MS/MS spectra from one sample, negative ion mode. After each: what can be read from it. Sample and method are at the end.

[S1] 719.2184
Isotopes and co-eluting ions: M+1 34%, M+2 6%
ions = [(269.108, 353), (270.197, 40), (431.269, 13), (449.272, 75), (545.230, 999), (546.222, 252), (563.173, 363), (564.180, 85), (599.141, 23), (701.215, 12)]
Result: Ion formula probably C34H39O17-. A better scan would help confirm this. Some main peaks are unassigned, so the spectrum may be mixed. Observed at 52.5 min. Collision energy 35.

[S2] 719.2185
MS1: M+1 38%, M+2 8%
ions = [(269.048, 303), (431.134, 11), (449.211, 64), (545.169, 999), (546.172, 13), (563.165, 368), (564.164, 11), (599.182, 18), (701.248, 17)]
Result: Ion formula probably C34H39O17-. A better scan would help confirm this. Observed at 52.4 min. Collision energy 35.

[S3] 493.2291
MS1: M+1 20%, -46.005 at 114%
ions = [(275.001, 12), (313.352, 113), (317.365, 19), (331.318, 231), (389.054, 25), (447.222, 999, "C21H35O10- (loss of CH2O2)"), (449.318, 165), (450.354, 28), (457.031, 17), (465.485, 13), (475.397, 76)]
Result: Ion formula probably C22H37O12-. Observed at 52.5 min. Collision energy 35.

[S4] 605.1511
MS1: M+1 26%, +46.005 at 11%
ions = [(269.051, 999, "C8H13O10-"), (270.047, 523), (311.183, 39), (312.018, 30), (443.277, 36), (444.255, 42), (455.209, 18), (456.273, 22), (473.175, 235), (474.191, 253), (545.199, 112), (546.156, 189), (563.240, 262), (564.260, 386), (585.448, 13), (587.227, 46)]
Result: C28H29O15-; most likely C28H30O15 as [M-H]-. No structure assigned. A better scan would help confirm this. Observed at 52.5 min. Collision energy 35.
Candidates for C28H30O15 [M-H]-, with the chance of each: 6''-Acetylapiin, CC(=O)OCC1OC(Oc2cc(O)c3c(=O)cc(-c4ccc(O)cc4)oc3c2)C(OC2OCC(O)(CO)C2O)C(O)C1O: 0.14; something else: 0.86

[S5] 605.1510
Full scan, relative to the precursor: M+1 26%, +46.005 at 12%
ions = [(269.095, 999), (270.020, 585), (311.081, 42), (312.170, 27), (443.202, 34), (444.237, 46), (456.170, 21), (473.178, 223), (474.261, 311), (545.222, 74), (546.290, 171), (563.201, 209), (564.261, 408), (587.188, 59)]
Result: Ion formula probably C28H29O15-. This ion alone may not settle the call. Observed at 52.5 min. Collision energy 35.

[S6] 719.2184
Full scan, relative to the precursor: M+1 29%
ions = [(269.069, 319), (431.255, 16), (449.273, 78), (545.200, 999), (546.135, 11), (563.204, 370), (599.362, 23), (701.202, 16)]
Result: Ion formula probably C34H39O17-. A better scan would help confirm this. Observed at 52.5 min. Collision energy 35.

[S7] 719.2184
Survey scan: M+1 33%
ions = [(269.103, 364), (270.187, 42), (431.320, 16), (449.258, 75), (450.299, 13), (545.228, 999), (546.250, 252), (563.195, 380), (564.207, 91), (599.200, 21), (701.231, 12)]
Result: Ion formula probably C34H39O17-. A better scan would help confirm this. Observed at 52.5 min. Collision energy 35.

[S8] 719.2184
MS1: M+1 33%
ions = [(269.060, 324), (431.272, 19), (449.320, 55), (545.182, 999, "C31H29O9- (loss of C3H10O8)"), (563.202, 364), (599.167, 20), (701.207, 19)]
Result: Ion formula probably C34H39O17-. A better scan would help confirm this. Observed at 52.5 min. Collision energy 35.

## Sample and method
Listed for the study as a whole: Petroselinum crispum, blank sample
Mass spectrometer: LTQ-FT (Thermo Fisher Scientific)
Sample: cultivar: Paramount; treatment: greenhouse grown, 34S labeled; organism: Petroselinum crispum; tissue: shoot
Project: LC-MS analysis of parsley
Accession: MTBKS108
